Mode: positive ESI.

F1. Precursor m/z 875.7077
  {67.0550, 25} C5H7+
  {69.0707, 21} C5H9+
  {81.0706, 44} C6H9+
  {83.0862, 16} C6H11+
  {88.1127, 24}
  {95.0861, 42} C7H11+
  {105.0703, 15} C8H9+
  {107.0860, 17} C8H11+
  {109.1017, 18} C8H13+
  {159.1170, 29} C12H15+
  {331.2247, 23} C19H32NaO3+
  {367.3363, 31}
  {368.3399, 19}
  {399.3622, 53}
  {400.3655, 31}
  {839.5074, 28}
  {840.5104, 15}
  {875.7104, 100} C55H96NaO6+ precursor
Annotation: Best ion formula, uncertain: C55H96NaO6+. Eluted at 949 s.

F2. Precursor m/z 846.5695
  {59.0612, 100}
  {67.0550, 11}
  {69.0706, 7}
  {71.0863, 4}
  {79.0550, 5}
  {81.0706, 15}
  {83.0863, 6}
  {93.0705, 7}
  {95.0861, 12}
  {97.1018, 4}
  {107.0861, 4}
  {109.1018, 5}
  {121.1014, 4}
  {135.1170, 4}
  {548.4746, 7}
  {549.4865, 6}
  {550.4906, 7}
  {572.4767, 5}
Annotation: By mass alone: 109.1018 C8H13+, 95.0861 C7H11+, 93.0705 C7H9+, 83.0863 C6H11+, 81.0706 C6H9+, 79.0550 C6H7+, 69.0706 C5H9+, 67.0550 C5H7+, 59.0612 C2H7N2+. Eluted at 955 s.

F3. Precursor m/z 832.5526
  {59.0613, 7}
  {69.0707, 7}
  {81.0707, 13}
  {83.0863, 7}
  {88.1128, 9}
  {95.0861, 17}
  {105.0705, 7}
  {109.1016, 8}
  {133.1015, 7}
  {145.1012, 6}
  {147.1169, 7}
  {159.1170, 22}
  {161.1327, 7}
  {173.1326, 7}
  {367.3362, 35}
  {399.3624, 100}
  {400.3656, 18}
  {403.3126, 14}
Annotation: By mass alone: 109.1016 C8H13+, 105.0705 C8H9+, 95.0861 C7H11+, 88.1128 C5H14N+, 83.0863 C6H11+, 81.0707 C6H9+, 69.0707 C5H9+, 59.0613 C2H7N2+. Eluted at 950 s.

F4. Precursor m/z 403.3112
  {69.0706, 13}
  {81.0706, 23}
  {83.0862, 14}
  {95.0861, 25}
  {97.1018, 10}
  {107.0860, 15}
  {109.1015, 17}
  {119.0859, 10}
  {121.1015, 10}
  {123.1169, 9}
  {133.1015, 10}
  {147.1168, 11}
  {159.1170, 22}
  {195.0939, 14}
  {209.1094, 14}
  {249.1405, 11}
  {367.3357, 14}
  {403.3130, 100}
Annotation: Candidate ion formulas, none certain: C28H39N2+ (95% of fragment height). Neutral losses: HCl to 367.3357. By mass alone: 119.0859 C9H11+, 109.1015 C8H13+, 107.0860 C8H11+, 97.1018 C7H13+, 95.0861 C7H11+, 83.0862 C6H11+, 81.0706 C6H9+, 69.0706 C5H9+. Eluted at 950 s.

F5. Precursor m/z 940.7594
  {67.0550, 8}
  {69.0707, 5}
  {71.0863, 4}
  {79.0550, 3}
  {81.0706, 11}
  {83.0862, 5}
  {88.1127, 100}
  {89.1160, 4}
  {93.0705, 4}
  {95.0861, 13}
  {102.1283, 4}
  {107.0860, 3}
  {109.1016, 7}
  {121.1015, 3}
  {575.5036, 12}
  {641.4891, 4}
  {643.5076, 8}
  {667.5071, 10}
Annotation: By mass alone: 109.1016 C8H13+, 95.0861 C7H11+, 88.1127 C5H14N+, 83.0862 C6H11+, 81.0706 C6H9+, 69.0707 C5H9+, 67.0550 C5H7+. Eluted at 946 s.

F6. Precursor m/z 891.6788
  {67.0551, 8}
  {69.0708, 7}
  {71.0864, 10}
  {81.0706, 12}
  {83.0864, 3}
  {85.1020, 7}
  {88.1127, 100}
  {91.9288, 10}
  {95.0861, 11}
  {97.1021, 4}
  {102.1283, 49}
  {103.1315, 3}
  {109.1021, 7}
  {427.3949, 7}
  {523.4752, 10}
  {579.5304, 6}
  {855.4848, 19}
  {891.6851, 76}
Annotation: By mass alone: 109.1021 C8H13+, 102.1283 C6H16N+, 95.0861 C7H11+, 88.1127 C5H14N+, 85.1020 C6H13+, 81.0706 C6H9+, 71.0864 C5H11+, 69.0708 C5H9+, 67.0551 C5H7+. Eluted at 951 s.

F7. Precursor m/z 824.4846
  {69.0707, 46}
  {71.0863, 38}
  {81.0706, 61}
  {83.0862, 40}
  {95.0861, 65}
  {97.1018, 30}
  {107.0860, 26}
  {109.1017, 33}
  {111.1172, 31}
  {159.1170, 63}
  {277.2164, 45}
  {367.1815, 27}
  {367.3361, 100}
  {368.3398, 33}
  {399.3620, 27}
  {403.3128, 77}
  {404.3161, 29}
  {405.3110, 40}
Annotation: By mass alone: 111.1172 C8H15+, 109.1017 C8H13+, 107.0860 C8H11+, 97.1018 C7H13+, 95.0861 C7H11+, 83.0862 C6H11+, 81.0706 C6H9+, 71.0863 C5H11+, 69.0707 C5H9+. Eluted at 949 s.

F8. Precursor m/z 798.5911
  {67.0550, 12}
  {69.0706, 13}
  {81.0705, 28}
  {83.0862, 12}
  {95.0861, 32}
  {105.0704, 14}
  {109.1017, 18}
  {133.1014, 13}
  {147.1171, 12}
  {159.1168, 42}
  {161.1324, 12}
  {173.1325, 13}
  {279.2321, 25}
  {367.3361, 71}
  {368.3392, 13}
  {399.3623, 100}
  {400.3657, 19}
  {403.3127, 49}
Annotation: By mass alone: 109.1017 C8H13+, 105.0704 C8H9+, 95.0861 C7H11+, 83.0862 C6H11+, 81.0705 C6H9+, 69.0706 C5H9+, 67.0550 C5H7+. Eluted at 951 s.

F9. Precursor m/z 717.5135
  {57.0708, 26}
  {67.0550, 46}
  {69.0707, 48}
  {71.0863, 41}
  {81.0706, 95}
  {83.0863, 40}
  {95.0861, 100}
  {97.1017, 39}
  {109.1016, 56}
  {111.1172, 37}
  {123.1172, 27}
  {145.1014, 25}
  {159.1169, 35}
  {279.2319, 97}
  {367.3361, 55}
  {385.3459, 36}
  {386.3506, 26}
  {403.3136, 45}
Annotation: By mass alone: 111.1172 C8H15+, 109.1016 C8H13+, 97.1017 C7H13+, 95.0861 C7H11+, 83.0863 C6H11+, 81.0706 C6H9+, 71.0863 C5H11+, 69.0707 C5H9+, 67.0550 C5H7+, 57.0708 C4H9+. Eluted at 950 s.

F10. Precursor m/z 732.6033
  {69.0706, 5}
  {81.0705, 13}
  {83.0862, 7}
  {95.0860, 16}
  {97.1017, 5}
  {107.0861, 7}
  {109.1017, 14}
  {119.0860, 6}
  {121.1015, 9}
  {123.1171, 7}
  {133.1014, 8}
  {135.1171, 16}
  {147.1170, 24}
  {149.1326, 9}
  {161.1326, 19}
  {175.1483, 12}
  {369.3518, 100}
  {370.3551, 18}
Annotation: Candidate ion formulas, none certain: C41H82NO9+ (94% of fragment height). By mass alone: 119.0860 C9H11+, 109.1017 C8H13+, 107.0861 C8H11+, 97.1017 C7H13+, 95.0860 C7H11+, 83.0862 C6H11+, 81.0705 C6H9+, 69.0706 C5H9+. Eluted at 955 s.

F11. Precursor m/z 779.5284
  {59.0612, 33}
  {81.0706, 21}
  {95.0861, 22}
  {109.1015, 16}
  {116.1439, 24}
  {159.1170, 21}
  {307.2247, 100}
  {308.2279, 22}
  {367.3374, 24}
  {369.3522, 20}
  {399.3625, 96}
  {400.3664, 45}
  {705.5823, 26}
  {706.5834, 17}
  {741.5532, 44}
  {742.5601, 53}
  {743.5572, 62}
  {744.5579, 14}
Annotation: Neutral losses: HCl to 743.5572. By mass alone: 116.1439 C7H18N+, 109.1015 C8H13+, 95.0861 C7H11+, 81.0706 C6H9+, 59.0612 C2H7N2+. Eluted at 947 s.

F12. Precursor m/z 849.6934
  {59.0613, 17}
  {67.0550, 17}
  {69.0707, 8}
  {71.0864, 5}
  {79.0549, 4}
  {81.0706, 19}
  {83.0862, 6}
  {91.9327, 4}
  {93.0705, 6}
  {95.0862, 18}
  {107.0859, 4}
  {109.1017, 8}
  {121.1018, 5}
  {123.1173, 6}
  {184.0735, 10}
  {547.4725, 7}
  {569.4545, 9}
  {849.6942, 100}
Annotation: By mass alone: 123.1173 C9H15+, 121.1018 C9H13+, 109.1017 C8H13+, 107.0859 C8H11+, 95.0862 C7H11+, 93.0705 C7H9+, 83.0862 C6H11+, 81.0706 C6H9+, 79.0549 C6H7+, 71.0864 C5H11+, 69.0707 C5H9+, 67.0550 C5H7+, 59.0613 C2H7N2+. Eluted at 946 s.

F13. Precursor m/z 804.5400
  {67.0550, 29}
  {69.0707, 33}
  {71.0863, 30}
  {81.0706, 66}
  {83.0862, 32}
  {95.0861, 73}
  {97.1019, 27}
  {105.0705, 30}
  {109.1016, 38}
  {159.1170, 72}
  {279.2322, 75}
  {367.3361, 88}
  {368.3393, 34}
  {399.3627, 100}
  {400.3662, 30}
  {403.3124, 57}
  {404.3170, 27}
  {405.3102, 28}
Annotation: By mass alone: 109.1016 C8H13+, 105.0705 C8H9+, 97.1019 C7H13+, 95.0861 C7H11+, 83.0862 C6H11+, 81.0706 C6H9+, 71.0863 C5H11+, 69.0707 C5H9+, 67.0550 C5H7+. Eluted at 950 s.

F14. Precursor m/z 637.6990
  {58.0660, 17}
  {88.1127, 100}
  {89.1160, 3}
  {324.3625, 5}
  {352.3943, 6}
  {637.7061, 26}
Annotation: Candidate ion formulas, none certain: C42H89N2O+ (71% of fragment height). By mass alone: 88.1127 C5H14N+, 58.0660 C3H8N+. Eluted at 948 s.

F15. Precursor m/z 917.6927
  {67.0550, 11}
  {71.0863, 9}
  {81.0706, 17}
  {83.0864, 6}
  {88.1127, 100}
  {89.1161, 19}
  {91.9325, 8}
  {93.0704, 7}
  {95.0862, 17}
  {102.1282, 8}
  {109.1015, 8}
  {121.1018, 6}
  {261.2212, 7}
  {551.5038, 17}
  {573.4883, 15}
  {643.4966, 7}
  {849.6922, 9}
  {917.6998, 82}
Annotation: Best ion formula, uncertain: C57H98KO6+. Another ion of the same compound would help confirm this. Eluted at 951 s.

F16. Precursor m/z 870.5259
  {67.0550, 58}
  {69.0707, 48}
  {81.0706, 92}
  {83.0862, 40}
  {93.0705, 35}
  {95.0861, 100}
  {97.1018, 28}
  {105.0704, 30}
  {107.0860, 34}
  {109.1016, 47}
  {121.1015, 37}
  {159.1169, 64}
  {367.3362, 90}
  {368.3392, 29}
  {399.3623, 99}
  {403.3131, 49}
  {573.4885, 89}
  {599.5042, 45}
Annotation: By mass alone: 109.1016 C8H13+, 107.0860 C8H11+, 105.0704 C8H9+, 97.1018 C7H13+, 95.0861 C7H11+, 93.0705 C7H9+, 83.0862 C6H11+, 81.0706 C6H9+, 69.0707 C5H9+, 67.0550 C5H7+. Eluted at 947 s.

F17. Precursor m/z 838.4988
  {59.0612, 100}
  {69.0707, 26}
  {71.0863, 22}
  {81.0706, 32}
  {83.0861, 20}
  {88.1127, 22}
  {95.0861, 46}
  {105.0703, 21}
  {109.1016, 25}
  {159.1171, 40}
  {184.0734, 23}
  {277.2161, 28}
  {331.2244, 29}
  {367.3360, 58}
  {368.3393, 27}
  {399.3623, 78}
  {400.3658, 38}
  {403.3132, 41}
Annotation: By mass alone: 109.1016 C8H13+, 105.0703 C8H9+, 95.0861 C7H11+, 88.1127 C5H14N+, 83.0861 C6H11+, 81.0706 C6H9+, 71.0863 C5H11+, 69.0707 C5H9+, 59.0612 C2H7N2+. Eluted at 947 s.

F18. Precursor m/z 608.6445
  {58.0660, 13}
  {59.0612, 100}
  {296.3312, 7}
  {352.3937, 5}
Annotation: Candidate ion formulas, none certain: C39H82N3O+ (87% of fragment height). By mass alone: 59.0612 C2H7N2+, 58.0660 C3H8N+. Eluted at 949 s.

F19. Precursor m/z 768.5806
  {67.0550, 13} C5H7+
  {69.0707, 25} C5H9+
  {71.0863, 18} C5H11+
  {81.0706, 35} C6H9+
  {83.0862, 18} C6H11+
  {95.0861, 27} C7H11+
  {97.1017, 17} C7H13+
  {107.0860, 13} C8H11+
  {109.1017, 18} C8H13+
  {111.1174, 17} C8H15+
  {133.1013, 20} C10H13+
  {145.1015, 15} C11H13+
  {159.1169, 26} C12H15+
  {241.1954, 15} C18H25+
  {367.3362, 100} C27H43+
  {368.3397, 18}
  {385.3465, 48} C27H45O+
  {403.3133, 19}
Annotation: Best ion formula, uncertain: C40H82NO12+. The call may need more than this one scan. Confidence 0.63. Eluted at 947 s.
Chance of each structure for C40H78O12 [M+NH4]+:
  0.23 CCCCCCCCCCCC(=O)OCCOCCOCCOCCOCCOCCOCCOCCOCCOC(=O)CCCCCCCCC
  0.77 none of these

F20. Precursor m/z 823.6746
  {59.0612, 28}
  {67.0551, 32} C5H7+
  {69.0706, 38} C5H9+
  {81.0705, 73} C6H9+
  {83.0861, 34} C6H11+
  {95.0861, 80} C7H11+
  {97.1018, 28} C7H13+
  {107.0861, 28} C8H11+
  {109.1017, 33} C8H13+
  {133.1016, 29} C10H13+
  {159.1169, 59} C12H15+
  {279.2317, 56}
  {367.3360, 100}
  {368.3391, 29}
  {399.3623, 51}
  {403.3137, 82}
  {404.3163, 35}
  {823.6823, 56} C51H92NaO6+ precursor
Annotation: Best ion formula, uncertain: C51H92NaO6+. Eluted at 954 s.

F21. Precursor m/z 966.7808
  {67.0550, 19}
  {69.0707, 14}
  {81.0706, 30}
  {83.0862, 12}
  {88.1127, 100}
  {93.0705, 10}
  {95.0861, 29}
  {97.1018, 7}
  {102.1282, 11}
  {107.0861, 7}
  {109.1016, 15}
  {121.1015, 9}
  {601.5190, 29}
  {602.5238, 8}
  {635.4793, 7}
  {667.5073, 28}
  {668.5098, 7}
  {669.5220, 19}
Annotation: By mass alone: 109.1016 C8H13+, 107.0861 C8H11+, 102.1282 C6H16N+, 97.1018 C7H13+, 95.0861 C7H11+, 93.0705 C7H9+, 88.1127 C5H14N+, 83.0862 C6H11+, 81.0706 C6H9+, 69.0707 C5H9+, 67.0550 C5H7+. Eluted at 948 s.

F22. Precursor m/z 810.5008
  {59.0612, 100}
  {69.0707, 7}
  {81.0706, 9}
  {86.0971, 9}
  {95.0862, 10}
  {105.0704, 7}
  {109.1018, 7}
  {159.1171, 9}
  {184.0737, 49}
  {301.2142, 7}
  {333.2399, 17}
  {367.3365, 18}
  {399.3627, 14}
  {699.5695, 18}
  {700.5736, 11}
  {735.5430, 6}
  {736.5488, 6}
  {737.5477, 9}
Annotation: By mass alone: 109.1018 C8H13+, 105.0704 C8H9+, 95.0862 C7H11+, 86.0971 C5H12N+, 81.0706 C6H9+, 69.0707 C5H9+, 59.0612 C2H7N2+. Eluted at 951 s.

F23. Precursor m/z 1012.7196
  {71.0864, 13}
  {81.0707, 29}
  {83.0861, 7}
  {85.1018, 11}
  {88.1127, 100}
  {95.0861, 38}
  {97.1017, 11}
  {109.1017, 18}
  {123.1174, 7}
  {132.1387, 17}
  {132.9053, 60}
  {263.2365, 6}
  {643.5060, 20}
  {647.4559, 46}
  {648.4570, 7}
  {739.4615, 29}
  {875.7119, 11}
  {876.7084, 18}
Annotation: By mass alone: 132.1387 C7H18NO+, 123.1174 C9H15+, 109.1017 C8H13+, 97.1017 C7H13+, 95.0861 C7H11+, 88.1127 C5H14N+, 85.1018 C6H13+, 83.0861 C6H11+, 81.0707 C6H9+, 71.0864 C5H11+. Eluted at 952 s.

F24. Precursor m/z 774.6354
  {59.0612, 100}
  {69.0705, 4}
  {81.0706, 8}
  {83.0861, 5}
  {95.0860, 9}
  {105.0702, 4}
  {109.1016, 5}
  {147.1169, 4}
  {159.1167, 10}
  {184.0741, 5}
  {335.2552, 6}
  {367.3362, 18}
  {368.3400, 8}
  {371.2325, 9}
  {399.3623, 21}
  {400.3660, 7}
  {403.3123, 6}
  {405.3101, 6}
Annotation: By mass alone: 109.1016 C8H13+, 95.0860 C7H11+, 81.0706 C6H9+, 59.0612 C2H7N2+. Eluted at 953 s.

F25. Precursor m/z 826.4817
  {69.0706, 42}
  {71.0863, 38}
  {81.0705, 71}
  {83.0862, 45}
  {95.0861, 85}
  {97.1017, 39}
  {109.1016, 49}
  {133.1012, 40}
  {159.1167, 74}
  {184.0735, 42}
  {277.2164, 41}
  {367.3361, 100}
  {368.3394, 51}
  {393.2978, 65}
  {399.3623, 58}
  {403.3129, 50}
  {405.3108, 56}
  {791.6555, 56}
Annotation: By mass alone: 109.1016 C8H13+, 97.1017 C7H13+, 95.0861 C7H11+, 83.0862 C6H11+, 81.0705 C6H9+, 71.0863 C5H11+, 69.0706 C5H9+. Eluted at 946 s.

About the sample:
Source: Homo sapiens
MS platform: Q-Exactive
Preparation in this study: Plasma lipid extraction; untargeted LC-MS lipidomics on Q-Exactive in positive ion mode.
Method: positive mode LC-MS, Q-Exactive
Clinical group: normal control
Material: plasma
Title: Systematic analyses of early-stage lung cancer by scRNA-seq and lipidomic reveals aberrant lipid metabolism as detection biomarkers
